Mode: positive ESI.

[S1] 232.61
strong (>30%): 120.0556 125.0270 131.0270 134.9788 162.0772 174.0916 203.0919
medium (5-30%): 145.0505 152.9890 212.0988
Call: Not annotated. Observed at 5.3 min.

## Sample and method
Mass spectrometer: Q Exactive
Dose: 10 uM
Run type: standard
Material: mixture of 137 standard compounds
Method: Q Exactive
Project: 137 Standarts QE No Background
Tags: Calibration Curve, 137 Standards
